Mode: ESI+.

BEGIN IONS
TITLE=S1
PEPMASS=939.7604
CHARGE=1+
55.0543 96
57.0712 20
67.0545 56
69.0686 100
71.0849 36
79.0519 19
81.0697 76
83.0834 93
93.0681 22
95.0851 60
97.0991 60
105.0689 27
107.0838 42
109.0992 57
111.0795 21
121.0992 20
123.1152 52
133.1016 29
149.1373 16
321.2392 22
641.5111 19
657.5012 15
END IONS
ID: Ion C57H104NaO8+, likely [M+Na]+ of C57H104O8; structure open. Confidence 0.79. Retention 3.3 min.
Assigned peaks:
  m/z 133.1016 C10H13+
  m/z 111.0795 C7H11O+
  m/z 105.0689 C8H9+
  m/z 95.0851 C7H11+
  m/z 81.0697 C6H9+
  m/z 71.0849 C5H11+
  m/z 69.0686 C5H9+
  m/z 67.0545 C5H7+
  m/z 57.0712 C4H9+
  m/z 55.0543 C4H7+

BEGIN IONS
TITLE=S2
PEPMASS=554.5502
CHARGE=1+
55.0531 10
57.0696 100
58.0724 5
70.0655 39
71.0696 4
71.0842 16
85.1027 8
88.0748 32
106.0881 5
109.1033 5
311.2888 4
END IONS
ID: Ion formula probably C35H72NO3+. Confidence 0.88. Retention 3.4 min.
Assigned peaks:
  m/z 71.0842 C5H11+
  m/z 57.0696 C4H9+
  m/z 55.0531 C4H7+

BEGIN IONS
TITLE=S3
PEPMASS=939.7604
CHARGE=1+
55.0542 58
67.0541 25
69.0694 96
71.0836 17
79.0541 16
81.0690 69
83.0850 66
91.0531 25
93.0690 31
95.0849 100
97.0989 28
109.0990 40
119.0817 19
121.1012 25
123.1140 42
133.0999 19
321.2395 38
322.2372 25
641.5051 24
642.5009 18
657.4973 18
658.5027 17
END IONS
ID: Ion C57H104NaO8+, likely [M+Na]+ of C57H104O8; structure open. Confidence 0.80. Retention 3.4 min.
Assigned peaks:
  m/z 641.5051 C39H70NaO5+
  m/z 121.1012 C9H13+
  m/z 95.0849 C7H11+
  m/z 93.0690 C7H9+
  m/z 83.0850 C6H11+
  m/z 81.0690 C6H9+
  m/z 79.0541 C6H7+
  m/z 69.0694 C5H9+
  m/z 67.0541 C5H7+
  m/z 55.0542 C4H7+

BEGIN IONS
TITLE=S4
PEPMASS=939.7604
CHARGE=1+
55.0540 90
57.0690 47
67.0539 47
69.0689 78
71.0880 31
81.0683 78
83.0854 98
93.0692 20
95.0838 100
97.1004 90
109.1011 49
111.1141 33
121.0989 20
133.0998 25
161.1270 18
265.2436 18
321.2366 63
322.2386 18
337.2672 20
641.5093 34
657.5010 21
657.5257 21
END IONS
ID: Ion C57H104NaO8+, likely [M+Na]+ of C57H104O8; structure open. A better scan would help confirm this. Confidence 0.76. Retention 3.4 min.
Assigned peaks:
  m/z 337.2672 C19H38NaO3+
  m/z 321.2366 C18H34NaO3+
  m/z 109.1011 C8H13+
  m/z 97.1004 C7H13+
  m/z 93.0692 C7H9+
  m/z 83.0854 C6H11+
  m/z 69.0689 C5H9+
  m/z 67.0539 C5H7+
  m/z 57.0690 C4H9+
  m/z 55.0540 C4H7+

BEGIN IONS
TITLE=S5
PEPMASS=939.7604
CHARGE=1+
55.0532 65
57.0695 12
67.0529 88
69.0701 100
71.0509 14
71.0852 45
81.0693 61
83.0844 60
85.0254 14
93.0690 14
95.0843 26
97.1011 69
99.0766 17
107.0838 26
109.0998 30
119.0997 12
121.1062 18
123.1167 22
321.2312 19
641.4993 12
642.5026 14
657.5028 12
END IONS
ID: Ion C57H104NaO8+, likely [M+Na]+ of C57H104O8; structure open. A better scan would help confirm this. Confidence 0.76. Retention 3.4 min.
Assigned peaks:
  m/z 123.1167 C9H15+
  m/z 97.1011 C7H13+
  m/z 93.0690 C7H9+
  m/z 85.0254 C2H6NaO2+
  m/z 83.0844 C6H11+
  m/z 81.0693 C6H9+
  m/z 71.0852 C5H11+
  m/z 69.0701 C5H9+
  m/z 57.0695 C4H9+
  m/z 55.0532 C4H7+

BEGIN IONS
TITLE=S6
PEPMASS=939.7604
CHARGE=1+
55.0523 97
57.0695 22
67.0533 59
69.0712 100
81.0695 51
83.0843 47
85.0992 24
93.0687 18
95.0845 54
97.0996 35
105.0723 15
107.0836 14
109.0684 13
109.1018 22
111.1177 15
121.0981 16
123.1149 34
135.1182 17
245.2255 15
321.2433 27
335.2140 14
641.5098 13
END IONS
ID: Ion C57H104NaO8+, likely [M+Na]+ of C57H104O8; structure open. Confidence 0.78. Retention 3.4 min.
Assigned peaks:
  m/z 321.2433 C20H33O3+
  m/z 111.1177 C8H15+
  m/z 109.1018 C8H13+
  m/z 97.0996 C7H13+
  m/z 95.0845 C7H11+
  m/z 83.0843 C6H11+
  m/z 81.0695 C6H9+
  m/z 69.0712 C5H9+
  m/z 67.0533 C5H7+
  m/z 57.0695 C4H9+

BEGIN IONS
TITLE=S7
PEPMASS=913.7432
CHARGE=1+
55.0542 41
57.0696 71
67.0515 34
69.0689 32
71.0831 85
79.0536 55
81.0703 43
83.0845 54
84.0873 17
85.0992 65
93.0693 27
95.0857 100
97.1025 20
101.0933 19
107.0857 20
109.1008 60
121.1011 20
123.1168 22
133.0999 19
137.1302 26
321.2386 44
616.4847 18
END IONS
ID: Ion formula probably C55H102NaO8+. Retention 3.5 min.
Assigned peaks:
  m/z 123.1168 C9H15+
  m/z 121.1011 C9H13+
  m/z 109.1008 C8H13+
  m/z 107.0857 C8H11+
  m/z 97.1025 C7H13+
  m/z 95.0857 C7H11+
  m/z 93.0693 C7H9+
  m/z 83.0845 C6H11+
  m/z 81.0703 C6H9+
  m/z 79.0536 C6H7+
  m/z 69.0689 C5H9+
  m/z 57.0696 C4H9+
  m/z 55.0542 C4H7+

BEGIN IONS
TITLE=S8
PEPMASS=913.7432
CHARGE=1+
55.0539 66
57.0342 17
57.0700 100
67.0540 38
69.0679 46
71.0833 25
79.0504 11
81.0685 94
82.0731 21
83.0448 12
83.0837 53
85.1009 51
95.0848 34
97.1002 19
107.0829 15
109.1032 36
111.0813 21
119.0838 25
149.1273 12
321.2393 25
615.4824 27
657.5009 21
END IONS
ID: Ion formula probably C55H102NaO8+. Retention 3.5 min.
Assigned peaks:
  m/z 657.5009 C39H70NaO6+
  m/z 111.0813 C7H11O+
  m/z 97.1002 C7H13+
  m/z 95.0848 C7H11+
  m/z 85.1009 C6H13+
  m/z 83.0837 C6H11+
  m/z 67.0540 C5H7+
  m/z 57.0700 C4H9+
  m/z 57.0342 C3H5O+
  m/z 55.0539 C4H7+

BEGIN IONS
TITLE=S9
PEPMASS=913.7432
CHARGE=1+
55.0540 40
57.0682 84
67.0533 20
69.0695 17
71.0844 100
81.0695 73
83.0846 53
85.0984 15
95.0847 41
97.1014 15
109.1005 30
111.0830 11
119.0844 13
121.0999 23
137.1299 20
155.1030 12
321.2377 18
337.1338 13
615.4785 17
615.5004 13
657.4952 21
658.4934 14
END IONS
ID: Ion formula probably C55H102NaO8+. Retention 3.5 min.
Assigned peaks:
  m/z 615.5004 C39H67O5+
  m/z 321.2377 C18H34NaO3+
  m/z 155.1030 C7H16NaO2+
  m/z 109.1005 C8H13+
  m/z 97.1014 C7H13+
  m/z 95.0847 C7H11+
  m/z 83.0846 C6H11+
  m/z 81.0695 C6H9+
  m/z 71.0844 C5H11+
  m/z 69.0695 C5H9+
  m/z 67.0533 C5H7+
  m/z 57.0682 C4H9+
  m/z 55.0540 C4H7+

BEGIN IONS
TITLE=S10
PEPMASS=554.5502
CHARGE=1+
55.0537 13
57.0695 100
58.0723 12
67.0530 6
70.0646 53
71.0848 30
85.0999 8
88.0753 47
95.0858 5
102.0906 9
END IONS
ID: Ion formula probably C35H72NO3+. Confidence 0.88. Retention 3.5 min.
Assigned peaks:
  m/z 95.0858 C7H11+
  m/z 85.0999 C6H13+
  m/z 71.0848 C5H11+
  m/z 67.0530 C5H7+
  m/z 57.0695 C4H9+
  m/z 55.0537 C4H7+

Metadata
Sample origin: Antarctic bacteria
MS platform: Agilent QTOF
Preparation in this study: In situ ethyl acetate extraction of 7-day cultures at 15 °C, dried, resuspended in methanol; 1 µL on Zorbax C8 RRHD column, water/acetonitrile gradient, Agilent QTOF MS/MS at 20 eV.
Run details: medium: IMA; treatment: lipopolysaccharide (LPS)
Study: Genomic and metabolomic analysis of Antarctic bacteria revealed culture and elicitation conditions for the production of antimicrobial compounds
